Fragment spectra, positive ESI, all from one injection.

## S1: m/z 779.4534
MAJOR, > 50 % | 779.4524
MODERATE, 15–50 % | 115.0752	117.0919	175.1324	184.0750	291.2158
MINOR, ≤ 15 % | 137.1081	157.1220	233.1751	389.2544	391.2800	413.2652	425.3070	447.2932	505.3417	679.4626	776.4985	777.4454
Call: Fragments with one fitting formula: 157.1220 C9H17O2+, 115.0752 C6H11O2+. Formula: undetermined. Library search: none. tR 9.8 min.

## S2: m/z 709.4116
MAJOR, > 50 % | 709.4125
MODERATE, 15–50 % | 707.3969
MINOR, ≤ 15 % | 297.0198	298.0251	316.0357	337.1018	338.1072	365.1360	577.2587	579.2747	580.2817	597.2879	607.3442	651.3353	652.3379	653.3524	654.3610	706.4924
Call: Candidate ion formulas, none certain: C31H66O15P+ (score 0.15, explains 89%). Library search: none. tR 9.7 min.

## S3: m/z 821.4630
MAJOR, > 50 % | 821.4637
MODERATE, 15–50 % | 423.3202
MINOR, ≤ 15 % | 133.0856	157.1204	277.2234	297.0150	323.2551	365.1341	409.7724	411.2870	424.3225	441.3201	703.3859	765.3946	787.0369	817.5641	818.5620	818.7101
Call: Best ion formula, uncertain: C42H70NaO14+. tR 9.9 min.

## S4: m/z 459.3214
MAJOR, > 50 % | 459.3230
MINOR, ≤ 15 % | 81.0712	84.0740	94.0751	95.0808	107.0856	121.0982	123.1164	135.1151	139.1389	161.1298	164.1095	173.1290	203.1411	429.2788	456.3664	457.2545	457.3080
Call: Best ion formula, uncertain: C30H44NaO2+. Another ion of the same compound would help confirm this. tR 9.4 min.

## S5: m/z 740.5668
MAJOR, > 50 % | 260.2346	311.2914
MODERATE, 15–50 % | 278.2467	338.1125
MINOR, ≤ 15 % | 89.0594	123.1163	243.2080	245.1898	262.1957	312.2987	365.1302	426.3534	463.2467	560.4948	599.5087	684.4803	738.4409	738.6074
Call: Best ion formula, uncertain: C42H78NO9+. This scan alone may not settle the call. tR 9.4 min.

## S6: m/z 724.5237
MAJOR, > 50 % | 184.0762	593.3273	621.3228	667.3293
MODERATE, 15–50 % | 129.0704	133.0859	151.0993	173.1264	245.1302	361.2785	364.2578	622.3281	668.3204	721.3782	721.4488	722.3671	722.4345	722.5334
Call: Best ion formula, uncertain: C41H75NO7P+. tR 9.5 min.

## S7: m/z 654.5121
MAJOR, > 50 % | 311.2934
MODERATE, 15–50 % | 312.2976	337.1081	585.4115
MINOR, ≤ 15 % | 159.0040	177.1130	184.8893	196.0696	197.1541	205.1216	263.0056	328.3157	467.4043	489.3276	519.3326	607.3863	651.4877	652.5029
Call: C34H72NO10+; most likely C34H68O10 as [M+NH4]+. No structure assigned. tR 9.5 min.

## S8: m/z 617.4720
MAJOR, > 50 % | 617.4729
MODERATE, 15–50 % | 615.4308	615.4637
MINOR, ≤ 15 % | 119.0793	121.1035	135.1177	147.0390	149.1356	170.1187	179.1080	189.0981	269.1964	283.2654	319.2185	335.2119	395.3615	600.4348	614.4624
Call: Best ion formula, uncertain: C36H66NaO6+. This scan alone may not settle the call. tR 9.9 min.

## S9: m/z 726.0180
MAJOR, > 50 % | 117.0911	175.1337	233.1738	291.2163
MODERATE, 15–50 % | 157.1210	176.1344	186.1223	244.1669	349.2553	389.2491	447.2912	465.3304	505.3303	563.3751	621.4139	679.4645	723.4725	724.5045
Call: Fragments with one fitting formula: 117.0911 C6H13O2+. Formula: undetermined. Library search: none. tR 9.3 min.

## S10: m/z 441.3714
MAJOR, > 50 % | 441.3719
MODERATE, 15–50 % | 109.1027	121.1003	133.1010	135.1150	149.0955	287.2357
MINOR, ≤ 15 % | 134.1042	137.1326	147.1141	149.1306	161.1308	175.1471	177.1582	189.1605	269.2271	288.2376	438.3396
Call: Composition C30H49O2+; not identified further. tR 9.4 min.

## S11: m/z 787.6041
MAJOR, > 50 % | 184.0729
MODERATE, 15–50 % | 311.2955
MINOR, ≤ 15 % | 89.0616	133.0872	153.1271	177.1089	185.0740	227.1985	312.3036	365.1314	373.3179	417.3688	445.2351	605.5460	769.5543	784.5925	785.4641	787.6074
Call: Best ion formula, uncertain: C44H85NO8P+. What was isolated is the M+1 isotope of that ion. tR 9.4 min.

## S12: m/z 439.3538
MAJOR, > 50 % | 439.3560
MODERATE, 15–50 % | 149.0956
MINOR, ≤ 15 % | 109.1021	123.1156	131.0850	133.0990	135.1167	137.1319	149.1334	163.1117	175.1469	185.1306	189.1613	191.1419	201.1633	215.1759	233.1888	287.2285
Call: Composition C30H47O2+; not identified further. This scan alone may not settle the call. tR 9.6 min.

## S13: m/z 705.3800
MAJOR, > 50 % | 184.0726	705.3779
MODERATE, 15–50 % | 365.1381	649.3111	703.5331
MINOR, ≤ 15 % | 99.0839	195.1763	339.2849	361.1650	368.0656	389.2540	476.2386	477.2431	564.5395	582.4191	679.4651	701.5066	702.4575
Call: Candidate ion formulas, none certain: C36H58NaO12+ (score 0.08, explains 55%). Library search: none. tR 9.5 min.

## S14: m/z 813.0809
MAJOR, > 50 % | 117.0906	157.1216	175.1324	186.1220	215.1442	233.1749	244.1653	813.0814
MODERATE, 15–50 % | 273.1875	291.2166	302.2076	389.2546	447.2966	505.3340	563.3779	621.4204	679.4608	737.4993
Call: Formula: undetermined. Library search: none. tR 10.0 min.

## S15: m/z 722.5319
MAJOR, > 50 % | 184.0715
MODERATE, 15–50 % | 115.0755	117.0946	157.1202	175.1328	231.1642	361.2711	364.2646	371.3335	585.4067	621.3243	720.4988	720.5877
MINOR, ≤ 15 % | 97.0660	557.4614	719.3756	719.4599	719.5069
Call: A weak lead: PS O-32:0, C38H76NO9P, [M+H]+. tR 9.4 min.

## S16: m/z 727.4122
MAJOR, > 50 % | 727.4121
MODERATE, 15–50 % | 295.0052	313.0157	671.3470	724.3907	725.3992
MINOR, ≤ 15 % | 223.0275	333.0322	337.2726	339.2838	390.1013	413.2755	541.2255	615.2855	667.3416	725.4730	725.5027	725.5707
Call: Formula: undetermined. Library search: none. tR 9.7 min.

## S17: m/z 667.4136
MAJOR, > 50 % | 599.4281	600.4315
MODERATE, 15–50 % | 365.1362	601.4377	621.4079 [C37H58NaO6+ (CH2O2 lost)]	622.4203 [C37H59NaO6+•]	665.4576
MINOR, ≤ 15 % | 109.1004 [C8H13+]	163.1155	177.0145 [C7H6NaO4+]	317.2084 [C18H30NaO3+]	325.1955 [C25H25+]	369.2265 [C20H33O6+]	369.2637 [C21H37O5+]	623.4652	664.4090	664.4880	665.5031
Call: Best ion formula, uncertain: C38H60NaO8+. This scan alone may not settle the call. tR 9.8 min.

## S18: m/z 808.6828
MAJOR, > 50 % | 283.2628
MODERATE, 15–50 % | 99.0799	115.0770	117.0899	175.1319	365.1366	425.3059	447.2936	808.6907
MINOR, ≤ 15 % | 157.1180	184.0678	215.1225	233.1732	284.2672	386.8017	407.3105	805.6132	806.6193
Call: Best ion formula, uncertain: C45H94NO10+. This scan alone may not settle the call. tR 9.9 min.

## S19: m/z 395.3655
MAJOR, > 50 % | 145.1011 [C11H13+]	159.1161 [C12H15+]
MODERATE, 15–50 % | 81.0695 [C6H9+]	91.0540 [C7H7+]	93.0692 [C7H9+]	95.0845 [C7H11+]	105.0695 [C8H9+]	107.0865	109.1011 [C8H13+]	117.0686 [C9H9+]	119.0859 [C9H11+]	131.0857 [C10H11+]	133.1008 [C10H13+]	147.1169 [C11H15+]	157.1002 [C12H13+]	161.1320 [C12H17+]	173.1318 [C13H17+]	199.1468 [C15H19+]
Call: Best ion formula, uncertain: C29H47+. tR 9.9 min.
Ranked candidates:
  Ikshusterol, CCC(CCC(C)C1CCC2C3C(O)C=C4CC(O)CCC4(C)C3CCC12C)C(C)C as [M+H-2H2O]+: 0.19
  Stigmast-4-ene-3,6-diol, CCC(CCC(C)C1CCC2C3CC(O)C4=CC(O)CCC4(C)C3CCC12C)C(C)C as [M+H-2H2O]+: 0.04
  CCC(CCC(C)C1CCC2C3C=CC4=CC=CCC4(C)C3CCC12C)C(C)C as [M+H]+: 0.04
  none of these: 0.73

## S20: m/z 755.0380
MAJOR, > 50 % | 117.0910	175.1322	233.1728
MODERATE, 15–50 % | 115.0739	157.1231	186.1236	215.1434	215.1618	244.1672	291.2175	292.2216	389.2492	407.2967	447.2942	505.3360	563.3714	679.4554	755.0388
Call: Fragments with one fitting formula: 117.0910 C6H13O2+. Formula: undetermined. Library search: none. tR 9.5 min.

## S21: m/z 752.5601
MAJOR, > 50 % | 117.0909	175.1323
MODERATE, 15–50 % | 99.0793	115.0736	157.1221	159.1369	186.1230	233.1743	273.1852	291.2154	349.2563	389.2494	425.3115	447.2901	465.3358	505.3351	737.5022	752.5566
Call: Fragments with one fitting formula: 157.1221 C9H17O2+, 117.0909 C6H13O2+. Formula: undetermined. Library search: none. tR 9.5 min.

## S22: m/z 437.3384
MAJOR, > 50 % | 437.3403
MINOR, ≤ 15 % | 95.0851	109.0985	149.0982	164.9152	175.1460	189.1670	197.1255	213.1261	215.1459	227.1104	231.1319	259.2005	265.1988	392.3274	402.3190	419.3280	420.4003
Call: Best ion formula, uncertain: C30H45O2+. This scan alone may not settle the call. tR 9.4 min.

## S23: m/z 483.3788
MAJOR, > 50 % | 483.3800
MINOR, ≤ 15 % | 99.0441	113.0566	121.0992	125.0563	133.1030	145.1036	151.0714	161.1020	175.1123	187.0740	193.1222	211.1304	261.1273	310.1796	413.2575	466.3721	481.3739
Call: Fragments with one fitting formula: 99.0441 C5H7O2+. Formula: undetermined. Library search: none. tR 9.7 min.

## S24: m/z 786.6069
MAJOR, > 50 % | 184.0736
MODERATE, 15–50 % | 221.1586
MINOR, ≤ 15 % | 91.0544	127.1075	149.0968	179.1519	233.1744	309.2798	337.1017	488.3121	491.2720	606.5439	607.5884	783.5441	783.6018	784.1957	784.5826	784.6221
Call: Mass differences fit C6H12O6 to 606.5439. Fragments with one fitting formula: 91.0544 C7H7+. Formula: undetermined. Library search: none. tR 10.0 min.

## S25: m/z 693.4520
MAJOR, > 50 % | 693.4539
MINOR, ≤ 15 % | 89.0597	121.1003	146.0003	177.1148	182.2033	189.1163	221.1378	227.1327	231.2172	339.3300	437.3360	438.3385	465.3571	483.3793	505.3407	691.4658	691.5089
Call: Best ion formula, uncertain: C37H66NaO10+. Another ion of the same compound would help confirm this. tR 9.6 min.

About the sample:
Species: Homo sapiens
MS platform: maXis
Study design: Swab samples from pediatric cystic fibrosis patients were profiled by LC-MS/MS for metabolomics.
Clinical group: pediatric cystic fibrosis
Method: maXis LC-MS/MS
Dataset: Pediatric CF samples
